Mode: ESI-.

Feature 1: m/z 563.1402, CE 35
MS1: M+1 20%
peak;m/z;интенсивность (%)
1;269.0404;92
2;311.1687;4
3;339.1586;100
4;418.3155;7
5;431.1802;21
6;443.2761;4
Ion formula probably C26H27O14-. RT 64.0 min.

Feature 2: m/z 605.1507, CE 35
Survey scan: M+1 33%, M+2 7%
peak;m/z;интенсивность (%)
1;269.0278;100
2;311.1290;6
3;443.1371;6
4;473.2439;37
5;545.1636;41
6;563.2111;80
Ion formula probably C28H29O15-. This scan alone may not settle the call. RT 64.2 min.

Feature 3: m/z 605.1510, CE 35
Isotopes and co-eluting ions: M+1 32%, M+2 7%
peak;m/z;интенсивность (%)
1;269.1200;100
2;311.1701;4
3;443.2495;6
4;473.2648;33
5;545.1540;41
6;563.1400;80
Ion formula probably C28H29O15-. This scan alone may not settle the call. RT 64.6 min.

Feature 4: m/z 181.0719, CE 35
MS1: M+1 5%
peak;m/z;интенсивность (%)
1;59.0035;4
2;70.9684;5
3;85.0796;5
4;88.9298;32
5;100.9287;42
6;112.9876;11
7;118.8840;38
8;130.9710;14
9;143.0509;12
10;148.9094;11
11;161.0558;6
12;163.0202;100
Ion formula probably C6H13O6-. Some main peaks are unassigned, so the spectrum may be mixed. RT 65.0 min.

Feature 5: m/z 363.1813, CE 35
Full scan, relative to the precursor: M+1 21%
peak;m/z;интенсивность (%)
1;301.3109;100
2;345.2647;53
Ion formula probably C20H27O6-. Some main peaks are unassigned, so the spectrum may be mixed. RT 65.0 min.

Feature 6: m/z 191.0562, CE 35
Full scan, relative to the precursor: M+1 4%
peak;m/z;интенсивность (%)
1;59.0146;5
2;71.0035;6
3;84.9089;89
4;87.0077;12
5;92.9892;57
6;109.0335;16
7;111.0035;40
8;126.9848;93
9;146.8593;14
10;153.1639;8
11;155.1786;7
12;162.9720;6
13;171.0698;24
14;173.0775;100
Ion formula probably C7H11O6-. This scan alone may not settle the call. Some main peaks are unassigned, so the spectrum may be mixed. RT 65.1 min.

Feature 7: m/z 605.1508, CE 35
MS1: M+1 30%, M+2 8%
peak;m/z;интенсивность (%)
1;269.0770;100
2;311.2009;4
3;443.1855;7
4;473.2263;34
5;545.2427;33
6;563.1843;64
Ion formula probably C28H29O15-. Some main peaks are unassigned, so the spectrum may be mixed. RT 65.3 min.

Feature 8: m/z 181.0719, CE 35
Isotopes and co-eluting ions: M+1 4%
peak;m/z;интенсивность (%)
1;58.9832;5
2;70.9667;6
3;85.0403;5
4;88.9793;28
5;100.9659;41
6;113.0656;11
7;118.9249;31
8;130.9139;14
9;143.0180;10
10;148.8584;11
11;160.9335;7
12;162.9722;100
Ion formula probably C6H13O6-. This scan alone may not settle the call. Some main peaks are unassigned, so the spectrum may be mixed. RT 65.8 min.

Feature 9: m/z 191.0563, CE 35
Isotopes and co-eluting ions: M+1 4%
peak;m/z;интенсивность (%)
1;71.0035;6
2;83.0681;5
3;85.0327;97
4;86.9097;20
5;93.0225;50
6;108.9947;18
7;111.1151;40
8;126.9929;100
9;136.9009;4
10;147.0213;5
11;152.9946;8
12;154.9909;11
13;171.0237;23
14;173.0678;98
Ion formula probably C7H11O6-. Some main peaks are unassigned, so the spectrum may be mixed. RT 66.1 min.

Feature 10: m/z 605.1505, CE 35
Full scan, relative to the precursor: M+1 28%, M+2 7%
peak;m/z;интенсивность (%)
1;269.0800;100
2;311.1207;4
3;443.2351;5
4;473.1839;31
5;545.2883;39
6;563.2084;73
Ion formula probably C28H29O15-. This scan alone may not settle the call. RT 66.3 min.

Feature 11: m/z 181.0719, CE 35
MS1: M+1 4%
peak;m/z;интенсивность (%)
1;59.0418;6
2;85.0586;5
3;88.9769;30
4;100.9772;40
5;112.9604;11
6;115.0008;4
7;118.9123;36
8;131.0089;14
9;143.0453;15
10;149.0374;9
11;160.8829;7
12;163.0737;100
Ion formula probably C6H13O6-. This scan alone may not settle the call. Some main peaks are unassigned, so the spectrum may be mixed. RT 66.7 min.

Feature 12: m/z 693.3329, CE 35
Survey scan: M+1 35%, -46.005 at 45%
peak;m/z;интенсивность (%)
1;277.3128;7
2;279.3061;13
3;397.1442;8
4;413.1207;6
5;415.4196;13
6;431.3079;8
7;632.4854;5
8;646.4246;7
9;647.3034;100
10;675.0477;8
Ion formula probably C32H53O16-. This scan alone may not settle the call. Some main peaks are unassigned, so the spectrum may be mixed. RT 66.9 min.

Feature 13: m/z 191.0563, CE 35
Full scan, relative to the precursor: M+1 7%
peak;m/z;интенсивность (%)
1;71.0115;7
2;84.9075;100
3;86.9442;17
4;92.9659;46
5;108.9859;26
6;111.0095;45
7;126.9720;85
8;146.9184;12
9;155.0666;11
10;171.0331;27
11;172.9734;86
Ion formula probably C7H11O6-. Some main peaks are unassigned, so the spectrum may be mixed. RT 67.1 min.

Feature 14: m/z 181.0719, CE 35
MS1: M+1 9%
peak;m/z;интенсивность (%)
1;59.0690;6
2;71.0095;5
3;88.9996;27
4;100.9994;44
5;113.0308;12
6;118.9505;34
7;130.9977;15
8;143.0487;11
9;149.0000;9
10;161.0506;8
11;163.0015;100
Ion formula probably C6H13O6-. This scan alone may not settle the call. Some main peaks are unassigned, so the spectrum may be mixed. RT 67.1 min.

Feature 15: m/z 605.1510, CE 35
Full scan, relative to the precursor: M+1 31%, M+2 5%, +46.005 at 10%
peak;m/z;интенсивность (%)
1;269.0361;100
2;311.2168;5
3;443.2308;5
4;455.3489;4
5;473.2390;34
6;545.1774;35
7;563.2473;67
Composition C28H29O15-; not identified further. This scan alone may not settle the call. Some main peaks are unassigned, so the spectrum may be mixed. RT 67.2 min.

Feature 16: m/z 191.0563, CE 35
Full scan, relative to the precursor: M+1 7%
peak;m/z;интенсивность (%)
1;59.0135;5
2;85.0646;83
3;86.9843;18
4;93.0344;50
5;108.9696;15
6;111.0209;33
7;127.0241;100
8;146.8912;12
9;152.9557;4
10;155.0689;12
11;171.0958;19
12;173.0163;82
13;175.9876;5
Composition C7H11O6-; not identified further. RT 67.6 min.

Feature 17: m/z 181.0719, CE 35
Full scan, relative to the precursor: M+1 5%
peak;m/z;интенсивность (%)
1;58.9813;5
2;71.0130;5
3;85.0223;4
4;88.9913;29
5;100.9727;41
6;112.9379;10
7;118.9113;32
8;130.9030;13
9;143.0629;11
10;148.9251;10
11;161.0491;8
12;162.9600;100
Ion formula probably C6H13O6-. Some main peaks are unassigned, so the spectrum may be mixed. RT 67.6 min.

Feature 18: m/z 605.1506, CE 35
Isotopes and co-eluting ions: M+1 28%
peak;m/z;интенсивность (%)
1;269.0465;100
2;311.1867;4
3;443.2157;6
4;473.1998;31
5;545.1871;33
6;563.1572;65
Ion formula probably C28H29O15-. Some main peaks are unassigned, so the spectrum may be mixed. RT 67.9 min.

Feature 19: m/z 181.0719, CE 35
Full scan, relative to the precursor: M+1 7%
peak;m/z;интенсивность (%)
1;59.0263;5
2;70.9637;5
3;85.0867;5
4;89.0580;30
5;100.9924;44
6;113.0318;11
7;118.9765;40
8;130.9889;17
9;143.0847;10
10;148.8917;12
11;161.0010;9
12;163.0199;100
Ion formula probably C6H13O6-. Some main peaks are unassigned, so the spectrum may be mixed. RT 68.1 min.

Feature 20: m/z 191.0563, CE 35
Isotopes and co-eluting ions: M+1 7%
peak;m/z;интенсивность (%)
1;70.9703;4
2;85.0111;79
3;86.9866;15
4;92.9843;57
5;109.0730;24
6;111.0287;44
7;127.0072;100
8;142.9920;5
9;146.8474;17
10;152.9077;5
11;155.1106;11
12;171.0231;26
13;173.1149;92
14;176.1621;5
Ion formula probably C7H11O6-. This scan alone may not settle the call. Some main peaks are unassigned, so the spectrum may be mixed. RT 68.1 min.

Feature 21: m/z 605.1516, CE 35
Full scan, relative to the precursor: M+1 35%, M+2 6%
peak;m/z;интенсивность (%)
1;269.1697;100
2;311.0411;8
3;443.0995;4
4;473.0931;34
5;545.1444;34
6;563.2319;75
Ion formula probably C28H29O15-. This scan alone may not settle the call. Some main peaks are unassigned, so the spectrum may be mixed. RT 68.3 min.

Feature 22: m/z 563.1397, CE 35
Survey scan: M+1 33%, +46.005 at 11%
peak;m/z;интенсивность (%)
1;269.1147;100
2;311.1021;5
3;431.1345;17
Composition C26H27O14-; not identified further. This scan alone may not settle the call. Some main peaks are unassigned, so the spectrum may be mixed. RT 68.3 min.

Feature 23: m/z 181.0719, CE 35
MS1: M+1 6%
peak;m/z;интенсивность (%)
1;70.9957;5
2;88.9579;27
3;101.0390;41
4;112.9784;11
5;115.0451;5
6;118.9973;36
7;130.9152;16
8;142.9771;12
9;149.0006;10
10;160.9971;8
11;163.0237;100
Ion formula probably C6H13O6-. Some main peaks are unassigned, so the spectrum may be mixed. RT 68.6 min.

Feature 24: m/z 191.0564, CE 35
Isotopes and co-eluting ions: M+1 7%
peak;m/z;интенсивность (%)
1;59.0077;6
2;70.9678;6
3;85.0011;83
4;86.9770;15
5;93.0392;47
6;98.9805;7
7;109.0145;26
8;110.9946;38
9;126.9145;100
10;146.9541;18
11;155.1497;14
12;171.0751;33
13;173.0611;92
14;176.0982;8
Ion formula probably C7H11O6-. This scan alone may not settle the call. Some main peaks are unassigned, so the spectrum may be mixed. RT 68.6 min.

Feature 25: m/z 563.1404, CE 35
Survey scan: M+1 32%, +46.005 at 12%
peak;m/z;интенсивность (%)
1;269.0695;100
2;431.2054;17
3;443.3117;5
Composition C26H27O14-; not identified further. This scan alone may not settle the call. Some main peaks are unassigned, so the spectrum may be mixed. RT 68.7 min.

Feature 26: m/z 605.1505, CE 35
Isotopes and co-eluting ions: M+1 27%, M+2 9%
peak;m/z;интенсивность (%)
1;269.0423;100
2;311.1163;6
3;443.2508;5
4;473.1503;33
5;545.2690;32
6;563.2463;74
Ion formula probably C28H29O15-. This scan alone may not settle the call. Some main peaks are unassigned, so the spectrum may be mixed. RT 68.8 min.

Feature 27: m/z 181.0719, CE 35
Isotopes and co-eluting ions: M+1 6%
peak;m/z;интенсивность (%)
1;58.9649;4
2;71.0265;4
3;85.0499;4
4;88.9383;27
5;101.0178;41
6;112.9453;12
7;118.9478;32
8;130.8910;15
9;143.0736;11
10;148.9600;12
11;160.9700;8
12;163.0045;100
Ion formula probably C6H13O6-. This scan alone may not settle the call. Some main peaks are unassigned, so the spectrum may be mixed. RT 68.9 min.

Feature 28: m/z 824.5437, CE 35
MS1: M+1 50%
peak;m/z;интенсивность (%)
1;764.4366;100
Ion formula probably C45H79NO10P-. Some main peaks are unassigned, so the spectrum may be mixed. RT 69.4 min.

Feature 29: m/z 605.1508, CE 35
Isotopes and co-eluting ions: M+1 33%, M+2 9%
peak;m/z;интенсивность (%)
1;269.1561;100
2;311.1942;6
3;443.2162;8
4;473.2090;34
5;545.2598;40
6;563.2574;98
Ion formula probably C28H29O15-. This scan alone may not settle the call. Some main peaks are unassigned, so the spectrum may be mixed. RT 69.5 min.

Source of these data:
Listed for the study as a whole: Petroselinum crispum, blank sample
Acquired on: LTQ-FT (Thermo Fisher Scientific)
Sample: cultivar: Paramount; organism: Petroselinum crispum; tissue: shoot; treatment: greenhouse grown, 34S labeled
Dataset: LC-MS analysis of parsley
